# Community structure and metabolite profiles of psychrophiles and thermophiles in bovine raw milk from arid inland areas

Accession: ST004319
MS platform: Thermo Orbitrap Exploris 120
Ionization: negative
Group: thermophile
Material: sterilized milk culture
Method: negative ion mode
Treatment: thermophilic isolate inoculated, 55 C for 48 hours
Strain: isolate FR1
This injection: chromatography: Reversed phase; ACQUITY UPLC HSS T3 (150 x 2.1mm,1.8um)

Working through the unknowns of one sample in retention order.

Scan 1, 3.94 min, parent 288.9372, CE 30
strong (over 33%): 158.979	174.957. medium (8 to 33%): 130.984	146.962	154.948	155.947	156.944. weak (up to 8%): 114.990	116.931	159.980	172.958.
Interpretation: Likely inorganic or metal-containing ion.

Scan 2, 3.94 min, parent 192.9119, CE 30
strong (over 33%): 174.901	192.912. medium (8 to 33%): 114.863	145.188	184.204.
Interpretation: Likely inorganic or metal-containing ion.

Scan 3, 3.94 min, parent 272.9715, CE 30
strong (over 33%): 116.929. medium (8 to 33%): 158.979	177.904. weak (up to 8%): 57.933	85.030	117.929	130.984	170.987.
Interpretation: Likely inorganic or metal-containing ion. The spectrum may be mixed.

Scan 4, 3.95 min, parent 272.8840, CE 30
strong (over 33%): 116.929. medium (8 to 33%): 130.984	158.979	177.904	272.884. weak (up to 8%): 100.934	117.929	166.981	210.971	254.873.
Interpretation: Likely inorganic or metal-containing ion.

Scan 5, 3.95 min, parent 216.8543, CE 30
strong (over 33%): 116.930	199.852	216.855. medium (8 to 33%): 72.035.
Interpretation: Likely inorganic or metal-containing ion. This scan alone may not settle the call.

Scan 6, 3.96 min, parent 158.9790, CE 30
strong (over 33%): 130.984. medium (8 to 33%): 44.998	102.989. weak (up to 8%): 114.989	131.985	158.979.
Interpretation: Likely magnesium adduct ion: MgC3H3O6-.

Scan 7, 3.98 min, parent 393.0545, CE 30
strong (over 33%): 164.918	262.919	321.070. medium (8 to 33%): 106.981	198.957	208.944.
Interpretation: Likely inorganic or metal-containing ion.

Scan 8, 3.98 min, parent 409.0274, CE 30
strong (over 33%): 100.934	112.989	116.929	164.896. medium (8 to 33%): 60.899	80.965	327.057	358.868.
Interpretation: Likely inorganic or metal-containing ion.

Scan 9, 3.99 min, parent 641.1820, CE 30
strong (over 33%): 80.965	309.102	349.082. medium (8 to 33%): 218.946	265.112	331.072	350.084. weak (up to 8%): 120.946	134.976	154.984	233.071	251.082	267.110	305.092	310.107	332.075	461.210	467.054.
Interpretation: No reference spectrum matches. Ranked ion formulas (unconfirmed): C31H33N2O11S- 0.30.

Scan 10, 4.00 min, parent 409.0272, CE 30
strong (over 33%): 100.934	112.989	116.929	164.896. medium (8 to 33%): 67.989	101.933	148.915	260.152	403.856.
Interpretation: Likely inorganic or metal-containing ion.

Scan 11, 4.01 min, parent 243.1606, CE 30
strong (over 33%): 181.160 [C12H21O-]	225.151 [C13H21O3-]	243.161 [C13H23O4- (precursor)].
Interpretation: Likely Brassylic acid, O=C(O)CCCCCCCCCCCC(=O)O or a close isomer (C13H24O4, [M-H]-). Likely class: Fatty Acyls.
Ranked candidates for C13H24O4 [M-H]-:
  Brassylic acid, O=C(O)CCCCCCCCCCCC(=O)O, p=86%
  other, p=14%

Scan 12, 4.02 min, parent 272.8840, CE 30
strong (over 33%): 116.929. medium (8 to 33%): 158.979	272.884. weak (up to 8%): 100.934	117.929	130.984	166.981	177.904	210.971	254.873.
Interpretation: Likely inorganic or metal-containing ion.

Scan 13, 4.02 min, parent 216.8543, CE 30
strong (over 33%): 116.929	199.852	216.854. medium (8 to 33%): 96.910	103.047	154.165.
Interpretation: Likely inorganic or metal-containing ion.

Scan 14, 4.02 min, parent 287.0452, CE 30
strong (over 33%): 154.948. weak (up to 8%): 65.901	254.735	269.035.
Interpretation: Likely inorganic or metal-containing ion.

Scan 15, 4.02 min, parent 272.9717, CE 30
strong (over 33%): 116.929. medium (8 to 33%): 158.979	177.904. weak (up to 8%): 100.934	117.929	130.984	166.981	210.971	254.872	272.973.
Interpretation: Likely inorganic or metal-containing ion. The spectrum may be mixed.

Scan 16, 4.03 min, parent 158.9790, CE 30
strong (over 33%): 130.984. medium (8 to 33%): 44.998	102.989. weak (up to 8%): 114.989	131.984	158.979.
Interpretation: Likely magnesium adduct ion: MgC3H3O6-.

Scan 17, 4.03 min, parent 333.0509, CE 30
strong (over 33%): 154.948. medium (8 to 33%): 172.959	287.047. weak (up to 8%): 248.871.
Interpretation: Likely inorganic or metal-containing ion.

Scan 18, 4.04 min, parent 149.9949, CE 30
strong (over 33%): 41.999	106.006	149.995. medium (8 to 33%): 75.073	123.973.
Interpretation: Ion formula probably C5N3O3-.

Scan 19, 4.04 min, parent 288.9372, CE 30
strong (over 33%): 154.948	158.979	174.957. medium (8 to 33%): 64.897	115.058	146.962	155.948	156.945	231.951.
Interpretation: Likely inorganic or metal-containing ion.

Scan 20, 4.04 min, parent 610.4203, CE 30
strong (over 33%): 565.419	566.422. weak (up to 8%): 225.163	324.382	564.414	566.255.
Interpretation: Ion formula probably C31H56N5O7-. This ion alone may not settle the call.

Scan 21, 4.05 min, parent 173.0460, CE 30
strong (over 33%): 85.030 [C4H5O2-]	111.046 [C6H7O2-]	129.020 [C5H5O4-]	129.056 [C6H9O3-]	146.962	173.047 [C7H9O5- (precursor)]. medium (8 to 33%): 44.998 [CHO2-]	59.014 [C2H3O2-]	67.056 [C5H7-]	71.076	85.066 [C5H9O-]	101.025 [C4H5O3-]	112.049	118.967	130.060.
Interpretation: Likely formula C7H10O5 ([M-H]-, ion C7H9O5-).
Ranked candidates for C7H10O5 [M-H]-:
  2-Oxoheptanedioic acid, O=C(O)CCCCC(=O)C(=O)O, p=30%
  C=C(C(=O)O)C(O)CCC(=O)O (in silico), p=5%
  2-(2-oxoethyl)pentanedioic acid, O=CCC(CCC(=O)O)C(=O)O, p=4%
  O=C(O)CCC1OC(=O)CC1O (in silico), p=3%
  other, p=58%

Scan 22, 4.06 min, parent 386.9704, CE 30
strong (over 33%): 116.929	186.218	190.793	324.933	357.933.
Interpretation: Likely inorganic or metal-containing ion.

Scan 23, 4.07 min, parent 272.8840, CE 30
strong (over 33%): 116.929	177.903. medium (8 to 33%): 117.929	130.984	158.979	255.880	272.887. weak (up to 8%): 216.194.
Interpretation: Likely inorganic or metal-containing ion.

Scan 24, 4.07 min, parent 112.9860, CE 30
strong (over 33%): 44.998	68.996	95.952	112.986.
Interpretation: [M-H]- of C2HF3O2; best candidate, uncertain: Trifluoroacetic acid, O=C(O)C(F)(F)F. Some main peaks are unassigned, so the spectrum may be mixed.

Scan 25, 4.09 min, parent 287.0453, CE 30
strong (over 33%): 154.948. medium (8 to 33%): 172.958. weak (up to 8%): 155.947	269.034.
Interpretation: Likely inorganic or metal-containing ion.
